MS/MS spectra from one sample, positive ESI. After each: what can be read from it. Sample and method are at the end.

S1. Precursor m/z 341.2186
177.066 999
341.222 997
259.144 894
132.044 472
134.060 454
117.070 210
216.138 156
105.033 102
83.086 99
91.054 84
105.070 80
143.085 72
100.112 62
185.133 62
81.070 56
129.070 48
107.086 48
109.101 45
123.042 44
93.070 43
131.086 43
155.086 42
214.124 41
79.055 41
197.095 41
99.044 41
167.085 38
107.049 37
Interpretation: Small ions: 143.085 C11H11+, 117.070 C9H9+, 105.070 C8H9+, 91.054 C7H7+, 83.086 C6H11+. No confident formula. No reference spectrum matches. RT 278 s.

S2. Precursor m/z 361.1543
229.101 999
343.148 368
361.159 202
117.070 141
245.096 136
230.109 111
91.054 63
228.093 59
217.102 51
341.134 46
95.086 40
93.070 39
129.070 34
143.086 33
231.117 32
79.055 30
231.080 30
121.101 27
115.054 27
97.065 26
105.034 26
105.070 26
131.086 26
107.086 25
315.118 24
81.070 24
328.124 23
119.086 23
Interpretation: Small ions: 117.070 C9H9+, 91.054 C7H7+. Candidate ion formulas, none certain: C20H26O4P+ (score 0.19, explains 96%). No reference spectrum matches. RT 287 s.

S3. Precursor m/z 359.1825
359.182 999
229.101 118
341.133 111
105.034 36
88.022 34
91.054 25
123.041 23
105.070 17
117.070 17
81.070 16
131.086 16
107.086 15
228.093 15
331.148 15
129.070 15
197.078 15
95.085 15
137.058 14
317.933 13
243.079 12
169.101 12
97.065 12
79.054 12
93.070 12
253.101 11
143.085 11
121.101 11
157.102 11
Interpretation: Ion formula probably C19H28NaO5+. RT 275 s.

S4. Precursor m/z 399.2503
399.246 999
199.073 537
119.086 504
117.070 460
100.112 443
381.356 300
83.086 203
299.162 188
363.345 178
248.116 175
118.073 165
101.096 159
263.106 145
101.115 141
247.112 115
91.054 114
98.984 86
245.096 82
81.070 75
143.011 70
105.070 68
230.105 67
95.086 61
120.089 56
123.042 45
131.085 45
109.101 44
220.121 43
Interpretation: Small ions: 119.086 C9H11+, 117.070 C9H9+, 101.096 C6H13O+, 100.112 C6H14N+, 83.086 C6H11+. No confident formula. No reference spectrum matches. RT 322 s.

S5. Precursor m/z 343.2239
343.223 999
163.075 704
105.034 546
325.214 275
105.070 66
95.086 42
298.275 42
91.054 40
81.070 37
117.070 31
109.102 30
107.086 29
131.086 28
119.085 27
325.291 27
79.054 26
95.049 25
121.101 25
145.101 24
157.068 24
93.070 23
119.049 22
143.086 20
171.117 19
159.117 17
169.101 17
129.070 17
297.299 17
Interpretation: Mass differences fit H2O to 325.214. [M+Na]+ of C20H32O3; best candidate, uncertain: Grindelic acid, CC1=CCC2C(C)(C)CCCC2(C)C12CCC(C)(CC(=O)O)O2. This scan alone may not settle the call. (p = 0.53). RT 320 s.
Chance of each structure for C20H32O3 [M+Na]+: 53% Grindelic acid, CC1=CCC2C(C)(C)CCCC2(C)C12CCC(C)(CC(=O)O)O2; 47% something else

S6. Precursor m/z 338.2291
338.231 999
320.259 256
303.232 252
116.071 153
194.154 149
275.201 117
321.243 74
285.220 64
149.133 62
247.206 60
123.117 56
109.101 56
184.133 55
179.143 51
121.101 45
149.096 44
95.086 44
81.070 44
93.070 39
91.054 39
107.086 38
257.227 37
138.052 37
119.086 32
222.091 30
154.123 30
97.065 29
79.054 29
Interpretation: Ion C17H33NNaO4+, likely [M+Na]+ of C17H33NO4; structure open. Another ion of the same compound would help confirm this. (p = 0.82). RT 314 s.

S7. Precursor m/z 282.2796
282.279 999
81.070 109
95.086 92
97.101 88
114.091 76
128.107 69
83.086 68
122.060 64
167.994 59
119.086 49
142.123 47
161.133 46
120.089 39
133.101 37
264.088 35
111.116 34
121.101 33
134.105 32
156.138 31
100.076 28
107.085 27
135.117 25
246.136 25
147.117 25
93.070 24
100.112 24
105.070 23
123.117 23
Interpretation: Fragments: 97.101 C7H13+, 95.086 C7H11+, 81.070 C6H9+. Ion C18H36NO+, likely [M+H]+ of C18H35NO; structure open. (p = 0.83). RT 316 s.

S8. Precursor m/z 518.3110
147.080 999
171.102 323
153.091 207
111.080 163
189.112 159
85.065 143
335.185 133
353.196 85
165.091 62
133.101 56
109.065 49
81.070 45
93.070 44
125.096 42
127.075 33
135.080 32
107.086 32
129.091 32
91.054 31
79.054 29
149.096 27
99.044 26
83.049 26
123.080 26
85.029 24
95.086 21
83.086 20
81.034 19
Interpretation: Ion C29H44NO7+, likely [M+NH4]+ of C29H40O7; structure open. This scan alone may not settle the call. (p = 0.88). RT 325 s.

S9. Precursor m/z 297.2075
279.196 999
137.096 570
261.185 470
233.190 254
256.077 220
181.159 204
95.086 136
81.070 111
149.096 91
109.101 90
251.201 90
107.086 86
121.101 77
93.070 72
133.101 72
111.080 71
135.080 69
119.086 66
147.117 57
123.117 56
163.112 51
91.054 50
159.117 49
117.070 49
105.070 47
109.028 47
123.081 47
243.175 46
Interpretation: Assigned ions: 279.196 C17H27O3+, 261.185 C17H25O2+, 233.190 C16H25O+, 137.096 C9H13O+. Ion C17H29O4+, likely [M+H]+ of C17H28O4; structure open. (p = 0.80). RT 285 s.

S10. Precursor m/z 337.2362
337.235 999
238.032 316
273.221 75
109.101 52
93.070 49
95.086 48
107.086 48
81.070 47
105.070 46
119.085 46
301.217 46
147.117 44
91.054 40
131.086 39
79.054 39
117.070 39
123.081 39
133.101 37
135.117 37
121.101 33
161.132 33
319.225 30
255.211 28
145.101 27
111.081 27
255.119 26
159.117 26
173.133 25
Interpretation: Mass differences fit 2 H2O to 301.217, CH2O2 + H2O to 273.221. Small ions: 109.101 C8H13+, 107.086 C8H11+, 95.086 C7H11+, 93.070 C7H9+, 81.070 C6H9+. No confident formula. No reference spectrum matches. RT 294 s.

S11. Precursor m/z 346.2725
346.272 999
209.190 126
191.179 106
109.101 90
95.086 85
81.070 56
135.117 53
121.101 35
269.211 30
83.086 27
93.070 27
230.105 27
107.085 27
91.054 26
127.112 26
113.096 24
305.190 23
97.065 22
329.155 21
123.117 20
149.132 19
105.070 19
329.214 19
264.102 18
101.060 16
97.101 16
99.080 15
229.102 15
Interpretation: Ion formula probably C20H37NNaO2+. Another ion of the same compound would help confirm this. (p = 0.82). RT 316 s.

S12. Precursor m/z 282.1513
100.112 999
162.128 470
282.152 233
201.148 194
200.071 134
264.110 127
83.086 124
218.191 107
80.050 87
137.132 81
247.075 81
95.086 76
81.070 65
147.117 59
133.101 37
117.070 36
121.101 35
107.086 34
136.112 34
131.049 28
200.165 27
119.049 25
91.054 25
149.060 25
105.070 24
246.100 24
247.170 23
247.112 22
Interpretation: Small ions: 162.128 C11H16N+, 137.132 C10H17+, 100.112 C6H14N+, 83.086 C6H11+, 80.050 C5H6N+. Candidate ion formulas, none certain: C15H24NO2S+ (score 0.13, explains 78%). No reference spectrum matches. RT 275 s.

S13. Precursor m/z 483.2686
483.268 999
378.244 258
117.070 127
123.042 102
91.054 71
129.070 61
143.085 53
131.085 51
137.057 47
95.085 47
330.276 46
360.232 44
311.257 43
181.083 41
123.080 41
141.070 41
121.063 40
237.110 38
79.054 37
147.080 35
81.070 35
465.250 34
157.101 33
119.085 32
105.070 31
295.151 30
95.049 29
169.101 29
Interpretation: Small ions: 143.085 C11H11+, 131.085 C10H11+, 129.070 C10H9+, 117.070 C9H9+, 91.054 C7H7+. Commonly read as 91.054 (benzyl or tropylium), though other structures fit. No confident formula. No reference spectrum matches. RT 302 s.

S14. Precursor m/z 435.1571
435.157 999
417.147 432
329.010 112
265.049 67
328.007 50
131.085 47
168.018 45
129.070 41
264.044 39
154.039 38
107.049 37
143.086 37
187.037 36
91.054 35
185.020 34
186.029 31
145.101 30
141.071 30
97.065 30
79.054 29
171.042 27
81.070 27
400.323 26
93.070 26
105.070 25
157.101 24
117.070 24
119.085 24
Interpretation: Mass differences fit H2O to 417.147. Small ions: 145.101 C11H13+, 143.086 C11H11+, 131.085 C10H11+, 129.070 C10H9+, 91.054 C7H7+. Candidate ion formulas, none certain: C27H24NaO4+ (score 0.29, explains 83%); C23H28ClO6+ (score 0.24, explains 83%). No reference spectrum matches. RT 273 s.

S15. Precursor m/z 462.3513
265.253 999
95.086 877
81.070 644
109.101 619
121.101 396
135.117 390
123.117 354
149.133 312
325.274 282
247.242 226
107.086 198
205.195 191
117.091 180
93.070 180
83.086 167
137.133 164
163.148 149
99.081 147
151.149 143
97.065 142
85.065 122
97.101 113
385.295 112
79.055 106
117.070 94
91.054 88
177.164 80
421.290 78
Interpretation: Ion formula probably C27H48N3OS+. (p = 0.56). RT 319 s.

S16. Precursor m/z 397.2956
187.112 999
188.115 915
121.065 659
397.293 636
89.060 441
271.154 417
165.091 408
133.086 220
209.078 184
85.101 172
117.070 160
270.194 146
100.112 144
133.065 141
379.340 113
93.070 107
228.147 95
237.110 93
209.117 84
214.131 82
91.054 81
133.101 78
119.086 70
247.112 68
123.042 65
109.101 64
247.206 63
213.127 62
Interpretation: Ion formula probably C23H41O5+. (p = 0.54). RT 325 s.
Chance of each structure for C23H40O5 [M+H]+: 17% CC(C)CCCCCCc1ccc(OCCOCCOCCOCCO)cc1; 13% nonoxynol 4, CCCCCCCCCc1ccc(OCCOCCOCCOCCO)cc1; 5% 2-[2-[2-[2-(2-nonylphenoxy)ethoxy]ethoxy]ethoxy]ethanol, CCCCCCCCCc1ccccc1OCCOCCOCCOCCO; 3% CCCCCCC(C)(C)c1ccc(OCCOCCOCCOCCO)cc1; 62% something else

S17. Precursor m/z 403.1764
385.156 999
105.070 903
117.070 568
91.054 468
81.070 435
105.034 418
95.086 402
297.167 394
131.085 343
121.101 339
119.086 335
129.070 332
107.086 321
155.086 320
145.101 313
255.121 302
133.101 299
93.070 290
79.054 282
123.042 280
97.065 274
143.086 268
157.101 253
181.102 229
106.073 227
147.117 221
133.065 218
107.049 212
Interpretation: Small ions: 117.070 C9H9+, 105.070 C8H9+, 95.086 C7H11+, 91.054 C7H7+, 81.070 C6H9+. Commonly read as 91.054 (benzyl or tropylium), though other structures fit. No confident formula. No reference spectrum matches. RT 309 s.

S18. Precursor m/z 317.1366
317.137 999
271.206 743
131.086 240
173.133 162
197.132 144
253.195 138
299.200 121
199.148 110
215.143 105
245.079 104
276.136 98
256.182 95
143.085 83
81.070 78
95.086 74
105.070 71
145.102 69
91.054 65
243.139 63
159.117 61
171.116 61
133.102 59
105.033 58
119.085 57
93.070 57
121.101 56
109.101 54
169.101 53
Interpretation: Ion formula probably C16H22NaO5+. (p = 0.53). RT 288 s.

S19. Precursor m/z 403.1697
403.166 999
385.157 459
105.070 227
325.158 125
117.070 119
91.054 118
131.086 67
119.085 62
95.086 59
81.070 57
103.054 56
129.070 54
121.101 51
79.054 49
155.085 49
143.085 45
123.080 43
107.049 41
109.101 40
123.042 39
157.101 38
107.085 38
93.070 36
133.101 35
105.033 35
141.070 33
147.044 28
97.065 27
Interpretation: Small ions: 131.086 C10H11+, 119.085 C9H11+, 117.070 C9H9+, 105.070 C8H9+, 91.054 C7H7+. Commonly read as 91.054 (benzyl or tropylium), though other structures fit. Candidate ion formulas, none certain: C21H27N2O4S+ (score 0.25, explains 96%). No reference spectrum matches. RT 315 s.

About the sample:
Organism or sample type: Marinobacter
MS platform: Q Exactive
Preparation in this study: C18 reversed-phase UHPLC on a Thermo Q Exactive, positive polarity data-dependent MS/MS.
Study: Bacterial inhibitory zone exp 20190118
Accession: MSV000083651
